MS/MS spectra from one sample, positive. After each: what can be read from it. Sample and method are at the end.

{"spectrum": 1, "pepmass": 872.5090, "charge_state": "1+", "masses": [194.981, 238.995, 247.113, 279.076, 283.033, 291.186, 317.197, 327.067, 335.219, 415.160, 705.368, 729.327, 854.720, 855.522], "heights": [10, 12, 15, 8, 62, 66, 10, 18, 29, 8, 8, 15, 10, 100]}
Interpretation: Ion formula probably C48H74NO13+. This scan alone may not settle the call. Some main peaks are unassigned, so the spectrum may be mixed. RT 15.8 min.

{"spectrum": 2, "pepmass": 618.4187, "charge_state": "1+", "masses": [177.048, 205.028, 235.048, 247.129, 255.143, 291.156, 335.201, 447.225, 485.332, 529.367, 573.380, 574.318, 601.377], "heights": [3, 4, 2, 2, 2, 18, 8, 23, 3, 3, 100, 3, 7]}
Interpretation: Ion formula probably C32H60NO10+. This scan alone may not settle the call. Some main peaks are unassigned, so the spectrum may be mixed. RT 15.8 min.

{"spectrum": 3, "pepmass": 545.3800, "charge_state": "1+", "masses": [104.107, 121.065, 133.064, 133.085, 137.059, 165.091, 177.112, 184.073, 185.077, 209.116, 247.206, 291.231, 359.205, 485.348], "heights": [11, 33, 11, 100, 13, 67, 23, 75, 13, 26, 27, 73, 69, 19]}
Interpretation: Small ions: 133.085 C6H13O3+, 121.065 C8H9O+, 104.107 C5H14NO+. Commonly read as 133.085 (polyethylene glycol unit), though other structures fit. No formula scored well. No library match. RT 15.9 min.

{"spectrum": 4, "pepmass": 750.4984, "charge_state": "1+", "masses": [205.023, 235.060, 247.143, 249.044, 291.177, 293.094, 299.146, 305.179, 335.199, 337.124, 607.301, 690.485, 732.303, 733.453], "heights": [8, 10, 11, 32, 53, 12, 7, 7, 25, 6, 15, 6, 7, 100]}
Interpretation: Composition C38H72NO13+; not identified further. This scan alone may not settle the call. RT 16.3 min.

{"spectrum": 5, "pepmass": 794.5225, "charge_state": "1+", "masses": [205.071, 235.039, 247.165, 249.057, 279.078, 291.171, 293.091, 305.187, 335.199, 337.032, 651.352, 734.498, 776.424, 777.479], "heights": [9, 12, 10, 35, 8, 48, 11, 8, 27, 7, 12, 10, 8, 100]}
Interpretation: Composition C40H76NO14+; not identified further. This scan alone may not settle the call. RT 16.1 min.

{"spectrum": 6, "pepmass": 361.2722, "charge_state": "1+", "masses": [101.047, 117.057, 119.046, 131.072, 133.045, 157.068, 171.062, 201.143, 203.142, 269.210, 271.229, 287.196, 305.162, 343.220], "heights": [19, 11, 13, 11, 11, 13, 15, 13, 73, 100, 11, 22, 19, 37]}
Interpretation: Composition C23H37O3+; not identified further. Some main peaks are unassigned, so the spectrum may be mixed. RT 15.9 min.

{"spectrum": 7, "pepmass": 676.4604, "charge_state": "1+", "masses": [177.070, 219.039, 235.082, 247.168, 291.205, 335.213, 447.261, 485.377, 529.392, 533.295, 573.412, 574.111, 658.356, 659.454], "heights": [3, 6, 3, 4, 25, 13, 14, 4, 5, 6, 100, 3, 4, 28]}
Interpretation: Composition C35H66NO11+; not identified further. This scan alone may not settle the call. RT 15.8 min.

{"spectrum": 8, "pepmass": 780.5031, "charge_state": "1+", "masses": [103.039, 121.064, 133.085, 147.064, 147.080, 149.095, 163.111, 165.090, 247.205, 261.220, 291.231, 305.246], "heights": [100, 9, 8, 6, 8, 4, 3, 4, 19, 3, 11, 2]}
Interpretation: Small ions: 133.085 C6H13O3+, 121.064 C8H9O+, 103.039 C4H7O3+. No formula scored well. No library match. RT 15.3 min.

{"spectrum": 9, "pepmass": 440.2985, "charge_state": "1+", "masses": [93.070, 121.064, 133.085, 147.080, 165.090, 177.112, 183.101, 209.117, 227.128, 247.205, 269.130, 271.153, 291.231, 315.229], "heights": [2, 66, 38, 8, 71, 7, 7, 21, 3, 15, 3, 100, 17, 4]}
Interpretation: Ranked ion formulas (unconfirmed): C24H42NO6+ 0.83. If C24H42NO6+: peaks explained: 291.231 C19H31O2+, 271.153 C14H23O5+, 247.205 C17H27O+, 209.117 C12H17O3+, 183.101 C10H15O3+, 165.090 C10H13O2+, 147.080 C10H11O+, 121.064 C8H9O+. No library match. RT 15.7 min.

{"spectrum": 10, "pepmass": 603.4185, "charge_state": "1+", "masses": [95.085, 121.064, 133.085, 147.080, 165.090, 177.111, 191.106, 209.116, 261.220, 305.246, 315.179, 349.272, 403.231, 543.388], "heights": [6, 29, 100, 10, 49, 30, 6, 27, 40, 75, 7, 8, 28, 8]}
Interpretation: Small ions: 133.085 C6H13O3+, 121.064 C8H9O+, 95.085 C7H11+. Commonly read as 133.085 (polyethylene glycol unit), though other structures fit. No formula scored well. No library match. RT 15.9 min.

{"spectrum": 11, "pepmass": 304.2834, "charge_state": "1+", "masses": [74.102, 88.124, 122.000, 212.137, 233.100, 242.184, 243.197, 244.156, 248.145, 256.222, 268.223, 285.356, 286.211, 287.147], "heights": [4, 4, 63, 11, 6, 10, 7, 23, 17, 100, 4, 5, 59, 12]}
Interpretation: Ion formula probably C17H38NO3+. Some main peaks are unassigned, so the spectrum may be mixed. RT 15.8 min.

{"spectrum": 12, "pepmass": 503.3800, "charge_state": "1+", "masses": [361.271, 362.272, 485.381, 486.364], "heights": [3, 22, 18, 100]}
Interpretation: Ion formula probably C30H51N2O4+. This scan alone may not settle the call. Some main peaks are unassigned, so the spectrum may be mixed. RT 15.5 min.

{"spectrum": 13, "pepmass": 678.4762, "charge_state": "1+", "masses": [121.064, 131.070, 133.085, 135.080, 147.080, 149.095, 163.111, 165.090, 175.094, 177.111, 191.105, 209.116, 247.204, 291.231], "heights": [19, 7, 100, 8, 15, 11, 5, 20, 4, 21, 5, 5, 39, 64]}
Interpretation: Tentatively CCCCCCCCCc1ccc(OCCOCCOCCOCCOCCOCCOCCOCCOCCOCCO)cc1 or a related isomer (C35H64O11, [M+NH4]+). Likely class: Phenol ethers. RT 15.2 min.
Candidates for C35H64O11 [M+NH4]+, with the chance of each: CCCCCCCCCc1ccc(OCCOCCOCCOCCOCCOCCOCCOCCOCCOCCO)cc1, p=34%; CC(C)CC(C)CC(C)c1ccc(OCCOCCOCCOCCOCCOCCOCCOCCOCCOCCO)cc1, p=6%; CCC(C)CCC(CC)c1ccc(OCCOCCOCCOCCOCCOCCOCCOCCOCCOCCO)cc1, p=6%; CCCCCCC(C)(C)c1ccc(OCCOCCOCCOCCOCCOCCOCCOCCOCCOCCO)cc1, p=4%; CC(C)CCCCCCc1ccc(OCCOCCOCCOCCOCCOCCOCCOCCOCCOCCO)cc1, p=3%; none of these, p=47%
Peak assignments: 291.231 = C19H31O2+; 247.204 = C17H27O+; 209.116 = C12H17O3+; 191.105 = C12H15O2+; 177.111 = C8H17O4+; 165.090 = C10H13O2+; 163.111 = C11H15O+; 149.095 = C10H13O+; 147.080 = C10H11O+; 135.080 = C9H11O+; 133.085 = C6H13O3+; 131.070 = C6H11O3+; 121.064 = C8H9O+

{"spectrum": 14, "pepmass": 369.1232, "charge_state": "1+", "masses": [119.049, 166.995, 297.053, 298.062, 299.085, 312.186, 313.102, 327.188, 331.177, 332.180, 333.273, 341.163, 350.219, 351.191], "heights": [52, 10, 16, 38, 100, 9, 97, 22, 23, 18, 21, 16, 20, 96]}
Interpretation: Composition C21H22O4P+; not identified further. This scan alone may not settle the call. RT 15.7 min.

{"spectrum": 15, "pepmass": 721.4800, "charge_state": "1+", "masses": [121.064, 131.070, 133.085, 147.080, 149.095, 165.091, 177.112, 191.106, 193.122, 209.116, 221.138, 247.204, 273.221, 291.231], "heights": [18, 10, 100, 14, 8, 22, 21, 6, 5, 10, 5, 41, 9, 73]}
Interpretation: Ion C36H69N2O12+, likely [M+NH4]+ of C36H65NO12; structure open. RT 15.1 min.
Peak assignments: 291.231 = C19H31O2+; 273.221 = C19H29O+; 247.204 = C17H27O+; 221.138 = C10H21O5+; 209.116 = C12H17O3+; 193.122 = C12H17O2+; 191.106 = C12H15O2+; 177.112 = C8H17O4+; 165.091 = C10H13O2+; 149.095 = C10H13O+; 147.080 = C10H11O+; 133.085 = C6H13O3+; 131.070 = C6H11O3+; 121.064 = C8H9O+

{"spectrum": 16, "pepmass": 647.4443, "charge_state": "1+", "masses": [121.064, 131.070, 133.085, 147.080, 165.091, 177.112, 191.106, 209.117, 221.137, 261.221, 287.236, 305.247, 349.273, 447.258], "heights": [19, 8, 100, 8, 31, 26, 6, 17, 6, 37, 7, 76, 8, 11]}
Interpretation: Small ions: 133.085 C6H13O3+, 131.070 C6H11O3+, 121.064 C8H9O+. Commonly read as 133.085 (polyethylene glycol unit), though other structures fit. Ranked ion formulas (unconfirmed): C33H63N2O10+ 0.22. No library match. RT 15.7 min.

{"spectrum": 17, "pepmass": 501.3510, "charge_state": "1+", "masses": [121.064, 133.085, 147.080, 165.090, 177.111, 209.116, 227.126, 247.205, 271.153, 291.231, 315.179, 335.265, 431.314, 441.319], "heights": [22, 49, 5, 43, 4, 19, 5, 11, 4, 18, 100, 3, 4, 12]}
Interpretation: Small ions: 133.085 C6H13O3+, 121.064 C8H9O+. Commonly read as 133.085 (polyethylene glycol unit), though other structures fit. No formula scored well. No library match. RT 15.2 min.

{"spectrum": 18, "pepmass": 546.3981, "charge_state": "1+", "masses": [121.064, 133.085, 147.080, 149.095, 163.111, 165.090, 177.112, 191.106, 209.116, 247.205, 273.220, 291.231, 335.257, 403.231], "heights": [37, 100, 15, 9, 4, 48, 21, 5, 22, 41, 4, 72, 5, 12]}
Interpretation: Tentatively CCCCCCCCCc1ccc(OCCOCCOCCOCCOCCOCCOCCO)cc1 or a related isomer (C29H52O8, [M+NH4]+). RT 15.9 min.
Candidates for C29H52O8 [M+NH4]+, with the chance of each: CCCCCCCCCc1ccc(OCCOCCOCCOCCOCCOCCOCCO)cc1, p=17%; CCCCCCC(C)(C)c1ccc(OCCOCCOCCOCCOCCOCCOCCO)cc1, p=17%; none of these, p=66%
Peak assignments: 403.231 = C20H35O8+ (C9H21N lost); 291.231 = C19H31O2+; 273.220 = C19H29O+; 247.205 = C17H27O+; 209.116 = C12H17O3+; 191.106 = C12H15O2+; 165.090 = C10H13O2+; 163.111 = C11H15O+; 149.095 = C10H13O+; 147.080 = C10H11O+; 121.064 = C8H9O+

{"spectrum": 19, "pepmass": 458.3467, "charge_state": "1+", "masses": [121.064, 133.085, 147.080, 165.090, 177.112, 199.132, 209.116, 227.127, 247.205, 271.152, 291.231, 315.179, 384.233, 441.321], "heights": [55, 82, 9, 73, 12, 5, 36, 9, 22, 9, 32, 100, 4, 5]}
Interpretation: Tentatively CCCCCCC(C)(C)c1ccc(OCCOCCOCCOCCOCCO)cc1 or a related isomer (C25H44O6, [M+NH4]+). RT 15.6 min.
Candidates for C25H44O6 [M+NH4]+, with the chance of each: CCCCCCC(C)(C)c1ccc(OCCOCCOCCOCCOCCO)cc1, p=26%; CCCCCCCCCc1ccc(OCCOCCOCCOCCOCCO)cc1, p=11%; CCCCCC(C)(CC)c1ccc(OCCOCCOCCOCCOCCO)cc1, p=4%; CCC(C)CCC(CC)c1ccc(OCCOCCOCCOCCOCCO)cc1, p=4%; none of these, p=55%
Peak assignments: 441.321 = C25H45O6+ (NH3 lost); 315.179 = C16H27O6+ (C9H21N lost); 271.152 = C14H23O5+ (C11H25NO lost); 247.205 = C17H27O+; 227.127 = C12H19O4+; 209.116 = C12H17O3+; 199.132 = C11H19O3+; 165.090 = C10H13O2+; 147.080 = C10H11O+; 121.064 = C8H9O+

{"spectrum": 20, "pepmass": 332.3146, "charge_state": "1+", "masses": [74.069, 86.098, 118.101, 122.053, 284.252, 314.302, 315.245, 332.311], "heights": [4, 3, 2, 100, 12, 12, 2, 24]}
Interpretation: Ion formula probably C19H42NO3+. This scan alone may not settle the call. Some main peaks are unassigned, so the spectrum may be mixed. RT 16.2 min.

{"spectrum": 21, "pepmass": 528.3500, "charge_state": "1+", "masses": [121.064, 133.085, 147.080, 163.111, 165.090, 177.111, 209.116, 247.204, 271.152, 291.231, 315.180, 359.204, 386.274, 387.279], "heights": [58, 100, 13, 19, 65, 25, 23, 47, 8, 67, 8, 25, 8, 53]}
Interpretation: Ranked ion formulas (unconfirmed): C28H50NO8+ 0.72. If C28H50NO8+: main product ions: 359.204 C18H31O7+, 315.180 C16H27O6+, 291.231 C19H31O2+, 271.152 C14H23O5+, 247.204 C17H27O+, 209.116 C12H17O3+, 165.090 C10H13O2+, 163.111 C11H15O+, 147.080 C10H11O+, 121.064 C8H9O+. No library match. RT 15.3 min.

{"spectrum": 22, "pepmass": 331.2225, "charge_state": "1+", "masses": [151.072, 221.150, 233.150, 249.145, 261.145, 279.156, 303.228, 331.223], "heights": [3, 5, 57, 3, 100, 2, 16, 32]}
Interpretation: Neutral losses: CO to 303.228. Ranked ion formulas (unconfirmed): C19H32NaO3+ 0.43. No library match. RT 15.2 min.

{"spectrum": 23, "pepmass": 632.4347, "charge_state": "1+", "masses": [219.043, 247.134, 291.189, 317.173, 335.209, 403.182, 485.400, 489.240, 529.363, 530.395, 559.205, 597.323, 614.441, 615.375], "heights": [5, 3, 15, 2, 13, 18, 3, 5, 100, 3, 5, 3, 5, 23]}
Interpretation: Ion formula probably C33H62NO10+. This scan alone may not settle the call. RT 16.1 min.

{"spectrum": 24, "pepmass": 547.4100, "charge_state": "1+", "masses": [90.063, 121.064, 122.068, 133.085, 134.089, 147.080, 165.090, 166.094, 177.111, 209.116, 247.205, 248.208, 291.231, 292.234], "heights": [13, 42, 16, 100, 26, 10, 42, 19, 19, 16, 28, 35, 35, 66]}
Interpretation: Small ions: 133.085 C6H13O3+, 121.064 C8H9O+. Commonly read as 133.085 (polyethylene glycol unit), though other structures fit. Ranked ion formulas (unconfirmed): C32H55N2O5+ 0.10. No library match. RT 15.3 min.

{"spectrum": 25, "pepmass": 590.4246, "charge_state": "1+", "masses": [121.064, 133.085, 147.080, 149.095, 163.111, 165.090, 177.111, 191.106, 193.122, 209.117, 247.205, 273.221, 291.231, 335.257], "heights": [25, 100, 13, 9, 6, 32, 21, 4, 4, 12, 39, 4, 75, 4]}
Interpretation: Tentatively CCCCCCCCCc1ccc(OCCOCCOCCOCCOCCOCCOCCOCCO)cc1 or a related isomer (C31H56O9, [M+NH4]+). RT 15.6 min.
Candidates for C31H56O9 [M+NH4]+, with the chance of each: CCCCCCCCCc1ccc(OCCOCCOCCOCCOCCOCCOCCOCCO)cc1, p=26%; CCCCCCC(C)(C)c1ccc(OCCOCCOCCOCCOCCOCCOCCOCCO)cc1, p=6%; CCC(C)CCC(CC)c1ccc(OCCOCCOCCOCCOCCOCCOCCOCCO)cc1, p=4%; CCCCC(CCCC)c1ccc(OCCOCCOCCOCCOCCOCCOCCOCCO)cc1, p=4%; CCCCCC(C)(CC)c1ccc(OCCOCCOCCOCCOCCOCCOCCOCCO)cc1, p=3%; none of these, p=57%
Peak assignments: 291.231 = C19H31O2+; 273.221 = C19H29O+; 247.205 = C17H27O+; 209.117 = C12H17O3+; 193.122 = C12H17O2+; 191.106 = C12H15O2+; 165.090 = C10H13O2+; 163.111 = C11H15O+; 149.095 = C10H13O+; 147.080 = C10H11O+; 121.064 = C8H9O+

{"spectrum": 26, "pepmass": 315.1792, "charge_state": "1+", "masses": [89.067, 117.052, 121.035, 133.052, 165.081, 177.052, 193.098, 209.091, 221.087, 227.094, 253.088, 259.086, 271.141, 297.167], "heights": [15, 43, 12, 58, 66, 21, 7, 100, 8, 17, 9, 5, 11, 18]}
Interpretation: Composition C16H27O6+; not identified further. This scan alone may not settle the call. Some main peaks are unassigned, so the spectrum may be mixed. RT 16.2 min.

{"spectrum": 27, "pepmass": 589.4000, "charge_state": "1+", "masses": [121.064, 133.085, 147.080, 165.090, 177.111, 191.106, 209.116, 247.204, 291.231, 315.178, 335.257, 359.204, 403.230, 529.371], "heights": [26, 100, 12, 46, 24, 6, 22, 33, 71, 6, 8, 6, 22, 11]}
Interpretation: Small ions: 133.085 C6H13O3+, 121.064 C8H9O+. Commonly read as 133.085 (polyethylene glycol unit), though other structures fit. No formula scored well. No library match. RT 15.6 min.

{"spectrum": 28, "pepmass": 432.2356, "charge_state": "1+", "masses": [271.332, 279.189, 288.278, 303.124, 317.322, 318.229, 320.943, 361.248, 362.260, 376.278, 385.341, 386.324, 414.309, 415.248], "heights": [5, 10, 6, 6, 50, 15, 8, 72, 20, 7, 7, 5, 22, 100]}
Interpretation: Ion formula probably C24H34NO6+. This scan alone may not settle the call. Some main peaks are unassigned, so the spectrum may be mixed. RT 15.7 min.

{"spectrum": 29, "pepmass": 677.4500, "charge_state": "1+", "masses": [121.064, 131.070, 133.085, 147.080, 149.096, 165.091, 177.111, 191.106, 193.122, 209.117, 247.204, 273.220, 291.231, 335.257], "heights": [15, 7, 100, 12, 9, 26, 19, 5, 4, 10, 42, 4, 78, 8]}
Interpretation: Small ions: 149.096 C10H13O+, 133.085 C6H13O3+, 131.070 C6H11O3+, 121.064 C8H9O+. Commonly read as 133.085 (polyethylene glycol unit), though other structures fit. Ranked ion formulas (unconfirmed): C41H61N2O6+ 0.15. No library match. RT 15.2 min.

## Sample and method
Organism: Homo sapiens
Instrument: LTQ Orbitrap Velos
Preparation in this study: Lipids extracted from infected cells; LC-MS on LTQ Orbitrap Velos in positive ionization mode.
This injection: time: 12 h post-infection; dose: MOI 5; method: lipidomics, positive ionization, LTQ Orbitrap Velos; strain: 2B4; material: cells; treatment: mock infection
Title: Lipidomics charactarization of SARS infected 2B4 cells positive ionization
